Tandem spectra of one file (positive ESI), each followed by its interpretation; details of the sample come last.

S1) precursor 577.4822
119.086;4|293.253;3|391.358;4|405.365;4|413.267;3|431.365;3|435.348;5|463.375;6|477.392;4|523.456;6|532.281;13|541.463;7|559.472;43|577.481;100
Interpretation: Precursor loses 2 H2O to 541.463, 3 H2O to 523.456. Small ions: 119.086 C9H11+. Retention 3.3 min.

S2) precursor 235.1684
57.073;5|57.083;1|113.951;3|114.956;1|156.970;1|157.000;1|157.975;1|179.107;18 [C11H15O2+ loss of C4H8]|193.067;3|218.099;1|218.111;4|235.169;100 [C15H23O2+ precursor]
Interpretation: Best ion formula, uncertain: C15H23O2+. This spectrum alone may not be enough to confirm it. Estimated probability 0.78. Retention 3.4 min.
Structure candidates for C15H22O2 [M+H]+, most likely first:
3,5-Ditert-butyl-4-hydroxybenzaldehyde, CC(C)(C)c1cc(C=O)cc(C(C)(C)C)c1O (0.53)
3,5-Di-tert-butylsalicylaldehyde, CC(C)(C)c1cc(C=O)c(O)c(C(C)(C)C)c1 (0.13)
something else (0.34)

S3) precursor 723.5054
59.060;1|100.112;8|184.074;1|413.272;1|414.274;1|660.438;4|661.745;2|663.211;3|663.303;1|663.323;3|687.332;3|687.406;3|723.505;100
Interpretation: Small ions: 100.112 C6H14N+, 59.060 C2H7N2+. Retention 3.4 min.

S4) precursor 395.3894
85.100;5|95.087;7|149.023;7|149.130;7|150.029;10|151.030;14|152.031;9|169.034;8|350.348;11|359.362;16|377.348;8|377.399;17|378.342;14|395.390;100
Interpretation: Small ions: 95.087 C7H11+. Retention 3.7 min.

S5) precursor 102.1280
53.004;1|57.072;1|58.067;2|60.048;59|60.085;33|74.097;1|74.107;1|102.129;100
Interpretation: Best ion formula, uncertain: C6H16N+. Retention 3.7 min.

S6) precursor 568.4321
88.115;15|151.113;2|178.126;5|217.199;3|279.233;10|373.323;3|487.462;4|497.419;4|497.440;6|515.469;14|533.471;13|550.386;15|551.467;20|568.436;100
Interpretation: Small ions: 151.113 C10H15O+. Retention 3.7 min.

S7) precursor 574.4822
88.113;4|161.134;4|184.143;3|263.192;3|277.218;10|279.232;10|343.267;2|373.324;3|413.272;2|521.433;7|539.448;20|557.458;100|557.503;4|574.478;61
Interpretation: Precursor loses NH3 to 557.458, H2O + NH3 to 539.448. Retention 3.8 min.

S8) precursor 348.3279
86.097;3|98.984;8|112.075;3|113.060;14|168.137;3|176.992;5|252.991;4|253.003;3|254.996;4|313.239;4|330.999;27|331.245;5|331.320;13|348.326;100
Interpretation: Small ions: 86.097 C5H12N+. Retention 3.8 min.

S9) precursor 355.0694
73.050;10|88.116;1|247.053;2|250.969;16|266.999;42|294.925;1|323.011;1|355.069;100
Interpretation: Likely siloxane background ion. Estimated probability 0.95. Retention 3.9 min.

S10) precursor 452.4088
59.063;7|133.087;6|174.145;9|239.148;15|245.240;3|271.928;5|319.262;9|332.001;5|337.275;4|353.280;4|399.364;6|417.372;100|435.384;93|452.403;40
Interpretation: Precursor loses NH3 to 435.384. Candidate ion formulas, none certain: C28H54NO3+, score 0.91. Assuming C28H54NO3+: fragments: 435.384 C28H51O3+, 417.372 C28H49O2+, 399.364 C28H47O+. Retention 3.9 min.

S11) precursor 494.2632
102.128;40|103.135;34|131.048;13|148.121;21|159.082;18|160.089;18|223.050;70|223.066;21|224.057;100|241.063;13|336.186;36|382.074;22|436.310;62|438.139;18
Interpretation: Small ions: 102.128 C6H16N+. Retention 4.5 min.

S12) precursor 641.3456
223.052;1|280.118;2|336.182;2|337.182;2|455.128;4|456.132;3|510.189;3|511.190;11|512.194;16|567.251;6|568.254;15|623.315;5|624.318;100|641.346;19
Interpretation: Candidate ion formulas, none certain: C26H54N2NaO14+, score 0.10. Retention 4.7 min.

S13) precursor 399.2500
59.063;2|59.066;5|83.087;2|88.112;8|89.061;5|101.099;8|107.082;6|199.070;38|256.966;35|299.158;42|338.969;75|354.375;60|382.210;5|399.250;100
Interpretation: Best ion formula, uncertain: C18H40O7P+. This spectrum alone may not be enough to confirm it. Much of the strong signal is not assigned to this ion. Retention 5.0 min.

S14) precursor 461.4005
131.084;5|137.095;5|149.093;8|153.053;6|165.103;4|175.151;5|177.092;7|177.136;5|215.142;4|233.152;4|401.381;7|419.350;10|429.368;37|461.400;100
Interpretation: Precursor loses C2H4O2 to 401.381. Small ions: 149.093 C5H13N2O3+. Retention 5.1 min.

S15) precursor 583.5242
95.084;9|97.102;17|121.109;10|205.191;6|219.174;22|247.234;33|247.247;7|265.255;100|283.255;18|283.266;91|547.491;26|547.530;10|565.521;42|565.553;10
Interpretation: Best ion formula, uncertain: C36H71O5+. This scan alone may not settle the call. Retention 5.3 min.

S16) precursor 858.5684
59.064;2|100.113;2 [C6H14N+]|534.965;2|623.514;3|624.500;10|685.059;2|798.472;3|799.538;5 [C48H71N4O6+ loss of C2H5NO]|800.532;4 [C47H70N5O6+ loss of C3H6O]|800.562;2 [C49H74N3O6+ loss of CH2N2O]|800.586;7 [C49H76N4O5+•]|828.501;4|841.508;4|858.577;100 [C50H76N5O7+ precursor]
Interpretation: Best ion formula, uncertain: C50H76N5O7+. Another ion of the same compound would help confirm this. Estimated probability 0.63. Retention 5.4 min.

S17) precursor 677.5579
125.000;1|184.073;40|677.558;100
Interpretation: The ion is C37H78N2O6P+. Retention 5.4 min.

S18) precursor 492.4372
60.085;4|100.114;11|101.114;6|102.129;100|165.091;3|251.047;4|307.114;10|363.168;9|363.178;7|419.229;2|419.245;11|429.372;35 [C29H49O2+ loss of C2H9NO]|447.346;11|475.301;19
Interpretation: Best ion formula, uncertain: C31H58NO3+. Estimated probability 0.78. Retention 5.5 min.

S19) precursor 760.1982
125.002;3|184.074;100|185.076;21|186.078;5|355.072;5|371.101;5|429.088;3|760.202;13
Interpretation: Likely siloxane background ion. This scan alone may not settle the call. Estimated probability 0.93. Retention 6.5 min.

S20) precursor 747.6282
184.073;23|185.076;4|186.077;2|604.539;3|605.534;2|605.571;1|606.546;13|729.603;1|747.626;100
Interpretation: Tentatively the lipid SM 37:1;O2 (C42H85N2O6P, [M+H]+). The selected precursor is its M+2 isotope peak. Estimated probability 0.65. Retention 6.9 min.

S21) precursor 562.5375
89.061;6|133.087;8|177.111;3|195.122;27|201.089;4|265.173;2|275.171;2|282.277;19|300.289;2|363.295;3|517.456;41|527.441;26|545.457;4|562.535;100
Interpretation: Small ions: 133.087 C6H13O3+, 89.061 C4H9O2+. Often a marker: 133.087 (polyethylene glycol unit), 89.061 (polyethylene glycol unit); isomers are possible. Retention 7.2 min.

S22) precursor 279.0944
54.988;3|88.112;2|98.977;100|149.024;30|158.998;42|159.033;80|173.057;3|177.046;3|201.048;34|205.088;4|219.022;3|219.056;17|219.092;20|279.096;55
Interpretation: The ion is C18H16OP+. Much of the strong signal is not assigned to this ion. Retention 7.9 min.

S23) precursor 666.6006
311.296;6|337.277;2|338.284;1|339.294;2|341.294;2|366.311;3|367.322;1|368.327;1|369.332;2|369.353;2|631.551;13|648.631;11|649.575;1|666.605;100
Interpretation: Precursor loses NH3 to 649.575. Retention 8.1 min.

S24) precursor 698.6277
88.113;31|149.126;3|161.130;5|257.227;4|277.228;4|282.279;14 [C18H36NO+]|295.225;13|309.041;7|369.351;100 [C27H45+]|370.349;12 [C26H44N+]|371.369;10 [C27H47+]|551.475;4|663.561;20|663.582;8
Interpretation: Best ion formula, uncertain: C42H84NO6+. Retention 8.2 min.

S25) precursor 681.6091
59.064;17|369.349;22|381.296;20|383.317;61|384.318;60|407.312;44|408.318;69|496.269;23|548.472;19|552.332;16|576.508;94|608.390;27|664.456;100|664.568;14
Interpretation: Best ion formula, uncertain: C41H81N2O5+. Another ion of the same compound would help confirm this. Retention 8.5 min.

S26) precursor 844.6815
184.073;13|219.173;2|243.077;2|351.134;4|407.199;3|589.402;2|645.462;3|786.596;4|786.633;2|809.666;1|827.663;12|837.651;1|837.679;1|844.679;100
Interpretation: Ion C48H95NO8P+, likely [M+H]+ of C48H94NO8P; structure open. Retention 8.5 min.

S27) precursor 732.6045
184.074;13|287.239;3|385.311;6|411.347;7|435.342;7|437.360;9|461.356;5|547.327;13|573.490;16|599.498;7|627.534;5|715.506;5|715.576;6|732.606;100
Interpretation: Unassigned. Retention 8.7 min.

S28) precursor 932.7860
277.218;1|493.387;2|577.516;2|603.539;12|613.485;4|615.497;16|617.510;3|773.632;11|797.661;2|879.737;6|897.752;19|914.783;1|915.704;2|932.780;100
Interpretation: Precursor loses H2O + NH3 to 897.752. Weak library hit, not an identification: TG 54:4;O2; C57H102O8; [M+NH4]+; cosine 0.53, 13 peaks. Retention 8.8 min.

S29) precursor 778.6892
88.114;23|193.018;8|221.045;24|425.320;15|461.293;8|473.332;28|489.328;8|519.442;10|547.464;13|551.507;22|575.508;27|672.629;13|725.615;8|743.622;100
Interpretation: Best ion formula, uncertain: C48H92NO6+. Retention 8.9 min.

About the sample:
Species: Rattus norvegicus
Material: plasma
Method: RP LC-QTOF
Title: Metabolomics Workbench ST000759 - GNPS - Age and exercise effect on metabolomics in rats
